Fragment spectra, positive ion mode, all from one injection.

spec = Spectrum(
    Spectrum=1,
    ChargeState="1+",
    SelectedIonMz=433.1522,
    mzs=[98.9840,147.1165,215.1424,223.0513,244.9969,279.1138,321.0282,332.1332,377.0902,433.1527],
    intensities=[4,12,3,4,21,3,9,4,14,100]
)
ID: Mass differences fit C4H8 to 377.0902. By mass alone: 147.1165 C11H15+. No confident formula. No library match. Elutes at 9.2 min.

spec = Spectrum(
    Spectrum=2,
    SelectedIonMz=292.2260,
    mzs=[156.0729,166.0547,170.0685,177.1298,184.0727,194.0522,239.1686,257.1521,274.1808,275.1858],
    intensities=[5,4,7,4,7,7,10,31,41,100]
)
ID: Ion formula C18H30NO2+; adduct and structure open. A better scan would help confirm this. Elutes at 9.3 min.

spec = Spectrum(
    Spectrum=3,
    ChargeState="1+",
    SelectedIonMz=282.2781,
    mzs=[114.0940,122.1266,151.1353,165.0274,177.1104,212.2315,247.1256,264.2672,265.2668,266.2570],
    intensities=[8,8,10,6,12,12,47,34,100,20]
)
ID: Ion C18H36NO+, likely [M+H]+ of C18H35NO; structure open. Some main peaks are unassigned, so the spectrum may be mixed. Elutes at 9.5 min.

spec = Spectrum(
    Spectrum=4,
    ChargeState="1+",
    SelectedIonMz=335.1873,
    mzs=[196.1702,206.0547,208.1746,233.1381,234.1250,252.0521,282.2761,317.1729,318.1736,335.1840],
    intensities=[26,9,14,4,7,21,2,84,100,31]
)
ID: Ion formula C19H28ClN2O+; adduct and structure open. A better scan would help confirm this. Elutes at 9.7 min.

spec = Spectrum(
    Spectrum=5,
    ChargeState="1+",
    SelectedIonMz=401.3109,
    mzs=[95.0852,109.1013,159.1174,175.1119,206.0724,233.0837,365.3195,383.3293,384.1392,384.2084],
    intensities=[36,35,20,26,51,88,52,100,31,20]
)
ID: By mass alone: 109.1013 C8H13+, 95.0852 C7H11+. No confident formula. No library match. Elutes at 9.8 min.

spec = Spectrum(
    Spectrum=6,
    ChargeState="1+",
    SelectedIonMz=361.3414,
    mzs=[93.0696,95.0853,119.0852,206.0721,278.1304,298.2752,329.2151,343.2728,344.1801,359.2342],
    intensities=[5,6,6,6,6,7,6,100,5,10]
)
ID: By mass alone: 119.0852 C9H11+, 95.0853 C7H11+, 93.0696 C7H9+. No confident formula. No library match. Elutes at 9.9 min.

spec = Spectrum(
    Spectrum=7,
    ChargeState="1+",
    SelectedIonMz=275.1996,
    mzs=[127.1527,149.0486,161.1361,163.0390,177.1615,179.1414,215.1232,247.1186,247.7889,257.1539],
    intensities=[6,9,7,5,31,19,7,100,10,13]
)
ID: Ion formula C18H27O2+; adduct and structure open. A better scan would help confirm this. Some main peaks are unassigned, so the spectrum may be mixed. Elutes at 10.0 min.

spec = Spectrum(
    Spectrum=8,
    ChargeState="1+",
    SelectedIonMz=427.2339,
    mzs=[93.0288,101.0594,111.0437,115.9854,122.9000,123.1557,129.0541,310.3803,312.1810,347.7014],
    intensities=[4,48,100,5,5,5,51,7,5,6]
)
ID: By mass alone: 129.0541 C6H9O3+, 111.0437 C6H7O2+, 101.0594 C5H9O2+. No confident formula. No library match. Elutes at 10.1 min.

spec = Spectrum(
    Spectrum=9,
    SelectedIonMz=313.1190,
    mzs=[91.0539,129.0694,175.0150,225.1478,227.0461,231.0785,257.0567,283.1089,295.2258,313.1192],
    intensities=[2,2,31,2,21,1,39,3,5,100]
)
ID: Mass differences fit C4H8 to 257.0567. By mass alone: 129.0694 C10H9+. Tentative formulas, best first: C15H22O5P+ 0.42; C16H22ClO4+ 0.09. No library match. Elutes at 10.1 min.

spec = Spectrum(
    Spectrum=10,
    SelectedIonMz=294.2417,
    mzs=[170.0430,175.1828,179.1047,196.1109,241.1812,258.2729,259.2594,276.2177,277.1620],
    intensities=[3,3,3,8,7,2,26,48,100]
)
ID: Ion formula C18H32NO2+; adduct and structure open. A better scan would help confirm this. Some main peaks are unassigned, so the spectrum may be mixed. Elutes at 10.2 min.

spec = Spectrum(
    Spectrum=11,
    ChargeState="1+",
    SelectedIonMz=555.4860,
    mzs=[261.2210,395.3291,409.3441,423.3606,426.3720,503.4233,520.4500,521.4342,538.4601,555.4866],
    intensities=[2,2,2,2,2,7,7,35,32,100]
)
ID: Tentative composition C36H63N2O2+. A better scan would help confirm this. Elutes at 10.4 min.

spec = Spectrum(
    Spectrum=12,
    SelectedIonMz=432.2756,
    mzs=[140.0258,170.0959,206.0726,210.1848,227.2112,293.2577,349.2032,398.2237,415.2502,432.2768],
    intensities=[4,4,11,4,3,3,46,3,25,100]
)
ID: Mass differences fit NH3 to 415.2502. Tentative formulas, best first: C25H39ClN3O+ 0.70. Top candidate: [M+H]+ of C25H38ClN3O. Under C25H39ClN3O+: fragment formulas: 415.2502 C25H36ClN2O+, 349.2032 C20H30ClN2O+, 293.2577 C18H33N2O+, 227.2112 C13H27N2O+, 210.1848 C13H24NO+, 206.0726 C12H13ClN+, 170.0959 C12H12N+, 140.0258 C7H7ClN+. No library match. Elutes at 10.4 min.

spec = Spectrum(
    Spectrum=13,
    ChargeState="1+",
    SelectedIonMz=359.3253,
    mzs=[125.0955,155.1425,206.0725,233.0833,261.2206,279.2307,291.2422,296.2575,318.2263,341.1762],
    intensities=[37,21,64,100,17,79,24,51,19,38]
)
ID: By mass alone: 155.1425 C10H19O+, 125.0955 C8H13O+. No confident formula. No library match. Elutes at 10.5 min.

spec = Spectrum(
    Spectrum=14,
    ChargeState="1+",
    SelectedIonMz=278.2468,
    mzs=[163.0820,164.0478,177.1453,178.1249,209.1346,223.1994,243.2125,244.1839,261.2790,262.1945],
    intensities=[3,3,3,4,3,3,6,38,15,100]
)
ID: Ion formula C18H32NO+; adduct and structure open. A better scan would help confirm this. Some main peaks are unassigned, so the spectrum may be mixed. Elutes at 10.5 min.

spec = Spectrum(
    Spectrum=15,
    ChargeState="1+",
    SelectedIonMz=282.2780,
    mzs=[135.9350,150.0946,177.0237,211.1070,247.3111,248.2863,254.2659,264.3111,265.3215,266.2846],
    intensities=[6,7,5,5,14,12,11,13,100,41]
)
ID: Tentative composition C18H36NO+. Some main peaks are unassigned, so the spectrum may be mixed. Elutes at 10.5 min.

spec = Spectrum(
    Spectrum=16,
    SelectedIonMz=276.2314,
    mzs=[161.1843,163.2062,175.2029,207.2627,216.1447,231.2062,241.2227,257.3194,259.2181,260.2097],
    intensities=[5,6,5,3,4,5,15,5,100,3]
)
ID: Ion formula C18H30NO+; adduct and structure open. Another ion of the same compound would help confirm this. Some main peaks are unassigned, so the spectrum may be mixed. Elutes at 11.0 min.

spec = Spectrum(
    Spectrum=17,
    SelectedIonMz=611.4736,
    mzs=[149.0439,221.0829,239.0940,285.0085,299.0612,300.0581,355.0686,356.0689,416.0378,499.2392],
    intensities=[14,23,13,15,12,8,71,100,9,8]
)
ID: Likely siloxane background ion. Confidence 0.95. Elutes at 11.0 min.

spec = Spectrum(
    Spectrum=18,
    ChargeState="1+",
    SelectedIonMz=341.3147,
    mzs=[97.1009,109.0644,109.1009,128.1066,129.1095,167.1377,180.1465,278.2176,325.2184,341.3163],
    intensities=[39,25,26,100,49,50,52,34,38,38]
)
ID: By mass alone: 128.1066 C7H14NO+, 109.1009 C8H13+, 109.0644 C7H9O+, 97.1009 C7H13+. No confident formula. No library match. Elutes at 11.0 min.

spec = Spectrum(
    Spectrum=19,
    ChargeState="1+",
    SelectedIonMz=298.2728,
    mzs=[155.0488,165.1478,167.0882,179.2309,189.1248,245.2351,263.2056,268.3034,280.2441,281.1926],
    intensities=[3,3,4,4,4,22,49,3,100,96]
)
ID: Ion formula C18H36NO2+; adduct and structure open. A better scan would help confirm this. Some main peaks are unassigned, so the spectrum may be mixed. Elutes at 11.1 min.

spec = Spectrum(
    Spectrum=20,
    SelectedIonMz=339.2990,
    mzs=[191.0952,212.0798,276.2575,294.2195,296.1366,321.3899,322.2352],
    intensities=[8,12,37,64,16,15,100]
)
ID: Tentative composition C20H39N2O2+. Another ion of the same compound would help confirm this. Elutes at 11.1 min.

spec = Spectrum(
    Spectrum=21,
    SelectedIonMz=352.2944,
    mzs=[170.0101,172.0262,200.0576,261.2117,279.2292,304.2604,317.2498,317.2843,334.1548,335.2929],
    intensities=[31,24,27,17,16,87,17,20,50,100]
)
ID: Tentative composition C20H38N3O2+. A better scan would help confirm this. Elutes at 11.2 min.

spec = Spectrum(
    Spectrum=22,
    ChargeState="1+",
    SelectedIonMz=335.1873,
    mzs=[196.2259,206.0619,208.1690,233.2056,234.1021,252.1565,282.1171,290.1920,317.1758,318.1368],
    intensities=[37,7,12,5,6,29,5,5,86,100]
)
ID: Ion formula C19H28ClN2O+; adduct and structure open. A better scan would help confirm this. Elutes at 11.3 min.

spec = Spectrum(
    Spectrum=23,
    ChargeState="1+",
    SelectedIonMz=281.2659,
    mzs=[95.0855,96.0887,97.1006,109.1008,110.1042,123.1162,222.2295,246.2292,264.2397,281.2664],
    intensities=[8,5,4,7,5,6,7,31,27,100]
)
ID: Ion formula C18H34NO+; adduct and structure open. What was isolated is the M+1 isotope of that ion. Elutes at 11.3 min.

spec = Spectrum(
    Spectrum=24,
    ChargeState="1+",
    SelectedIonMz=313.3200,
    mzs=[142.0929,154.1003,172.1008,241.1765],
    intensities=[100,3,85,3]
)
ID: Tentative composition C19H41N2O+. Elutes at 11.4 min.

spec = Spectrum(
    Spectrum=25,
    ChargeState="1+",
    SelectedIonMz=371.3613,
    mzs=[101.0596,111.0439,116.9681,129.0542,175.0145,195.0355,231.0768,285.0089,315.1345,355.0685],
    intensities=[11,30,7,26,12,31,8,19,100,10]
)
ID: By mass alone: 129.0542 C6H9O3+, 111.0439 C6H7O2+, 101.0596 C5H9O2+. No confident formula. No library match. Elutes at 11.5 min.

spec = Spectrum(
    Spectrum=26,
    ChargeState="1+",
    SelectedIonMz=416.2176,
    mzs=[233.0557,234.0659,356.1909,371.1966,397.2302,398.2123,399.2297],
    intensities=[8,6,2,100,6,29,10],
    annotation=["","C14H8N3O+","","C22H23N6+","","",""]
)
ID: Tentative composition C23H26N7O+. Confidence 0.65. Elutes at 11.5 min.

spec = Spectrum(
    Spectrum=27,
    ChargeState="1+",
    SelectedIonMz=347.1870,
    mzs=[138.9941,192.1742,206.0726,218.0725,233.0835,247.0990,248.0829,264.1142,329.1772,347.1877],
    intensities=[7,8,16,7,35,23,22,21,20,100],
    annotation=["C7H4ClO+","C13H22N+","C12H13ClN+","C13H13ClN+","C13H14ClN2+","C14H16ClN2+","C14H15ClNO+","C15H19ClNO+","C20H26ClN2+","C20H28ClN2O+ precursor"]
)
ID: Ion C20H28ClN2O+, likely [M+H]+ of C20H27ClN2O; structure open. Confidence 0.86. Elutes at 11.7 min.

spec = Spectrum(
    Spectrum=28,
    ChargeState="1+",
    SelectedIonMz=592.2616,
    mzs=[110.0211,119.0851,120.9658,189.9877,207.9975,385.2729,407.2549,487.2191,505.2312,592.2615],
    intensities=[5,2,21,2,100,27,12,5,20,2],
    annotation=["C3H5NNaO2+","","","","C3H8NNaO6P+","C25H37O3+","","","C25H39NaO7P+","C28H44NNaO9P+ precursor"]
)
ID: A weak lead: LPS 22:6, C28H44NO9P, [M+Na]+. Confidence 0.50. Elutes at 11.8 min.

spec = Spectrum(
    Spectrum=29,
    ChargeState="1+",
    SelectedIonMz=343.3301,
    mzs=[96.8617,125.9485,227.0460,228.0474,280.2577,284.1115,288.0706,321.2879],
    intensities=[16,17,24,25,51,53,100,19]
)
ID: Tentative composition C20H43N2O2+. Some main peaks are unassigned, so the spectrum may be mixed. Elutes at 11.8 min.

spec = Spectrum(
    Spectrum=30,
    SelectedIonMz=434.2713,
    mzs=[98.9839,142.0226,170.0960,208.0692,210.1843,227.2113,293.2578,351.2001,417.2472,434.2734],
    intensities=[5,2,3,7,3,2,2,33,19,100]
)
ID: By mass alone: 170.0960 C12H12N+. No confident formula. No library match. Elutes at 11.9 min.

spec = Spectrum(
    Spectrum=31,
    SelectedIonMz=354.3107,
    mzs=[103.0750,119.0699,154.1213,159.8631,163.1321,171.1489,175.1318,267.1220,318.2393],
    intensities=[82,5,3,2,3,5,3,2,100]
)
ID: Likely siloxane background ion. A better scan would help confirm this. Confidence 0.92. Elutes at 12.0 min.

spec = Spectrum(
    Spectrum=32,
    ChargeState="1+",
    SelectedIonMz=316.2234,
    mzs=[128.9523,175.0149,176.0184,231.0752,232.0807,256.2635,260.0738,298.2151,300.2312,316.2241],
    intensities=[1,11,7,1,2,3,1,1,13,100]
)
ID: Ion formula C18H31NNaO2+; adduct and structure open. Another ion of the same compound would help confirm this. Elutes at 12.0 min.

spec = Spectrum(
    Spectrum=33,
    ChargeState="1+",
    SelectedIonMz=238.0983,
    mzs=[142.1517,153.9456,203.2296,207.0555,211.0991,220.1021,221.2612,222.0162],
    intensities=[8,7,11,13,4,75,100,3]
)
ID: Ion formula C13H17ClNO+; adduct and structure open. A better scan would help confirm this. Some main peaks are unassigned, so the spectrum may be mixed. Elutes at 12.2 min.

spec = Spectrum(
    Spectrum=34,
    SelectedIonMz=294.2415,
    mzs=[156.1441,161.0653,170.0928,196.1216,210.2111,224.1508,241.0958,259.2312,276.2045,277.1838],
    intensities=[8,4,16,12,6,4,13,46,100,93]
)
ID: Tentative composition C18H32NO2+. Some main peaks are unassigned, so the spectrum may be mixed. Elutes at 12.3 min.

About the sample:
Organism: Mus musculus
Acquired on: LTQ Orbitrap Velos
Preparation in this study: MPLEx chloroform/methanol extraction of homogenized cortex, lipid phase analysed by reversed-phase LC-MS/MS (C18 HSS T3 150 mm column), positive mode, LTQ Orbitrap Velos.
Material: brain cortex
Time: 6 days
Extract: MPLEx chloroform/methanol, lipid phase
Strain: C57BL/6J
Treatment: mock (PBS)
Method: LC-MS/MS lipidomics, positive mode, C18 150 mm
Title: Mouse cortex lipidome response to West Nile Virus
